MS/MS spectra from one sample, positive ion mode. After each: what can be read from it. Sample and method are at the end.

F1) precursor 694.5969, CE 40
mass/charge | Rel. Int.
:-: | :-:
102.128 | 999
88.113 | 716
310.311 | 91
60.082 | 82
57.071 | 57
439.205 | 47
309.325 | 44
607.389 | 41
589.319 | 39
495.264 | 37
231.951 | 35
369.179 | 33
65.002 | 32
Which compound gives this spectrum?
Ion formula C42H80NO6+; adduct and structure open. A better scan would help confirm this. Estimated probability 0.94. The spectrum may be mixed. tR 13.9 min.
Annotated peaks: 310.311 C20H40NO+; 57.071 C4H9+

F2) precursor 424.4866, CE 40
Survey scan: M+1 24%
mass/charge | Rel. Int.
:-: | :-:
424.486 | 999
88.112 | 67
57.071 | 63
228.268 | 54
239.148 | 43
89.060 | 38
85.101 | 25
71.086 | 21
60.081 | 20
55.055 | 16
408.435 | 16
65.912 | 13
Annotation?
Ion formula C29H62N+; adduct and structure open. Likely class: Organonitrogen compounds. A better scan would help confirm this. Estimated probability 0.97. tR 13.9 min.
Annotated peaks: 424.486 C29H62N+ (precursor); 228.268 C15H34N+; 88.112 C5H14N+; 85.101 C6H13+; 71.086 C5H11+; 60.081 C3H10N+; 57.071 C4H9+; 55.055 C4H7+
Chance of each structure: 0.09 N-methyl-N-tetradecyltetradecan-1-amine, CCCCCCCCCCCCCCN(C)CCCCCCCCCCCCCC as [M+H]+; 0.06 butyl-didodecyl-methylazanium, CCCCCCCCCCCC[N+](C)(CCCC)CCCCCCCCCCCC as [M]+; 0.04 CCCCCCCCCCCCCC[N+](C)(CCCC)CCCCCCCCCC as [M]+ (in silico); 0.04 dimethyl-tetradecyl-tridecylazanium, CCCCCCCCCCCCCC[N+](C)(C)CCCCCCCCCCCCC as [M]+; 0.77 not listed

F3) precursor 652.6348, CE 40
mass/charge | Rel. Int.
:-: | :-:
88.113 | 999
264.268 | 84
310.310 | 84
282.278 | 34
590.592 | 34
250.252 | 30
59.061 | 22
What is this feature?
Ranked ion formulas (unconfirmed): C45H82NO+, score 0.16. By mass alone: 88.113 C5H14N+. The spectrum may be mixed. tR 13.9 min.

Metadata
Organism or sample type: Mus musculus
Acquired on: Thermo Q Exactive Plus Orbitrap
Sample: material: heart; time: 3 days post-surgery; treatment: sham surgery (control); genotype: Fgf21 floxed control (wild type); method: positive ion mode, reversed phase C18; chromatography: Reversed phase; ACQUITY UPLC CSH C18 (100 x 2.1mm,1.7um)
Data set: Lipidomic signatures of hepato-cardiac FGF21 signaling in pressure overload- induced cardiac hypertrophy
